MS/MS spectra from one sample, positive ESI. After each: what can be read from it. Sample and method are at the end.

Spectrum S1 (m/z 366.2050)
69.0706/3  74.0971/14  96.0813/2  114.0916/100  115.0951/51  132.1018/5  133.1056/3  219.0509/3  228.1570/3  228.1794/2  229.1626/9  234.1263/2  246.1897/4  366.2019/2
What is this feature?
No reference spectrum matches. No formula scored well. By mass alone: 114.0916 C6H12NO+, 74.0971 C4H12N+. Retention time: 5.2 min.

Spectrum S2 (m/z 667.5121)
69.0704/3  96.0813/9[C6H10N+]  113.1077/5[C6H13N2+]  114.0916/100[C6H12NO+]  131.1180/4[C6H15N2O+]  209.1648/13[C12H21N2O+]  226.1912/5[C12H24N3O+]  227.1754/27[C12H23N2O2+]  228.1594/23[C12H22NO3+]  244.2019/7[C12H26N3O2+]  322.2491/7[C18H32N3O2+]  339.2752/6  340.2594/15[C16H32N6O2+•]  341.2434/15[C16H31N5O3+•]  357.2854/7  435.3321/2  452.3606/5[C24H46N5O3+]  453.3437/8[C24H45N4O4+]  454.3268/7  470.3701/5  565.4437/4  566.4265/6  567.4117/3  583.4516/3  667.5121/14[C35H67N6O6+ precursor]
What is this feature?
Best ion formula, uncertain: C35H67N6O6+. Retention time: 5.2 min.
Chance of each structure for C35H66N6O6 [M+H]+: CCCCC(=O)NCCCCCC(=O)NCCCCCC(=O)NCCCCCC(=O)NCCCCCC(=O)NCCCCCC(N)=O (in silico) (12%) | something else (88%)

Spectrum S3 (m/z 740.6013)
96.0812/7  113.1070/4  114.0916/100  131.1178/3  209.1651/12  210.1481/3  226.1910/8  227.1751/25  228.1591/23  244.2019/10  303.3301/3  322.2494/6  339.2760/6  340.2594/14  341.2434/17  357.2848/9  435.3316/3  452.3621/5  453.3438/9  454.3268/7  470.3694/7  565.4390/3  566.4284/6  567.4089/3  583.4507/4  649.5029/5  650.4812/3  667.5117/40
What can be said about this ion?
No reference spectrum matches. No formula scored well. By mass alone: 114.0916 C6H12NO+, 96.0812 C6H10N+. Retention time: 5.2 min.

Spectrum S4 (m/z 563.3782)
74.0971/28[C4H12N+]  114.0917/6[C6H12NO+]  215.0067/4  395.3565/6  512.4094/5  563.3768/100[C28H52N4NaO6+ precursor]
What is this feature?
Best ion formula, uncertain: C28H52N4NaO6+. Another ion of the same compound would help confirm this. Retention time: 5.3 min.

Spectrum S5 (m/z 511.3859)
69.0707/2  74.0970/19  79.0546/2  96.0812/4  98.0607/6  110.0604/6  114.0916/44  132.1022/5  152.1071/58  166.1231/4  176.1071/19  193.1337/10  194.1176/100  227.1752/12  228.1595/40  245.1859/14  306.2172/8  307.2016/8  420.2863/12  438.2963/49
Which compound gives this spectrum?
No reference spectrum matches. No formula scored well. By mass alone: 152.1071 C9H14NO+, 132.1022 C6H14NO2+, 114.0916 C6H12NO+, 110.0604 C6H8NO+, 98.0607 C5H8NO+, 74.0970 C4H12N+. Retention time: 5.3 min.

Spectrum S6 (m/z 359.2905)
69.0705/6[C5H9+]  74.0971/27[C4H12N+]  96.0811/4[C6H10N+]  97.0653/3  109.1014/9[C8H13+]  114.0917/100[C6H12NO+]  129.0911/5[C7H13O2+]  132.1021/4  135.0806/3  137.0957/3  146.1178/9[C7H16NO2+]  157.1018/4[C12H13+]  171.1171/3  183.1161/4  197.0969/3  209.1321/3  211.1113/5  239.1066/3  239.1428/3  242.1753/6[C13H24NO3+ (C6H15NO lost)]  253.1221/3  259.2015/4[C13H27N2O3+ (C6H12O lost)]  267.1381/4  285.1483/4  286.2006/5  295.1326/5  313.1457/6  341.1392/4
What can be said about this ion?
Best ion formula, uncertain: C19H39N2O4+. Retention time: 5.3 min.

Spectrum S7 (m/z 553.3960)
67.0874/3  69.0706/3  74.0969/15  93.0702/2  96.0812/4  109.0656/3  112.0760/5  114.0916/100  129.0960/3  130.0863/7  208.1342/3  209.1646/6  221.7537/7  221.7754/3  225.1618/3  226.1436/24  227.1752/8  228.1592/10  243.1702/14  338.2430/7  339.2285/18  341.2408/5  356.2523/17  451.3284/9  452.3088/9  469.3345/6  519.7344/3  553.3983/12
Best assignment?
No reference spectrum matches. Candidate ion formulas, none certain: C29H53N4O6+ 0.08. By mass alone: 130.0863 C6H12NO2+, 114.0916 C6H12NO+, 112.0760 C6H10NO+, 74.0969 C4H12N+. Retention time: 5.3 min.

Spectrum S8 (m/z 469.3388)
57.0706/3  69.0706/4  74.0971/17[C4H12N+]  75.1005/2  96.0814/7[C6H10N+]  113.1077/3  114.0917/100[C6H12NO+]  197.1653/2  209.1650/7[C12H21N2O+]  226.1919/3  227.1758/8[C12H23N2O2+]  228.1594/7[C12H22NO3+]  255.1703/12[C13H23N2O3+]  272.1972/8[C13H26N3O3+ (C11H19NO2 lost)]  340.2616/2  341.2437/5[C18H33N2O4+ (C6H12N2O lost)]  367.2720/3  368.2549/8[C19H34N3O4+ (C5H11NO lost)]  385.2803/6  469.3372/4[C24H45N4O5+ precursor]
What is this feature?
C24H45N4O5+; most likely C24H44N4O5 as [M+H]+. No structure assigned. Likely class: Fatty Acyls. Retention time: 5.4 min.
Chance of each structure for C24H44N4O5 [M+H]+: CC(=O)CCCC(=O)NCCCCCC(=O)NCCCCCC(=O)NCCCCCC(N)=O (in silico) (12%) | something else (88%)

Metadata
Source given for the study: environmental samples
Mass spectrometer: Q Exactive
Sample metadata: method: LC-MS/MS positive mode, Q Exactive; material: seawater dissolved organic matter (PPL extract); setting: CTD cast seawater
Data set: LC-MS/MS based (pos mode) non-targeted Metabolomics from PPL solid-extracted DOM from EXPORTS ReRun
Tags: dom, EXPORTS, Marine Metabolomics
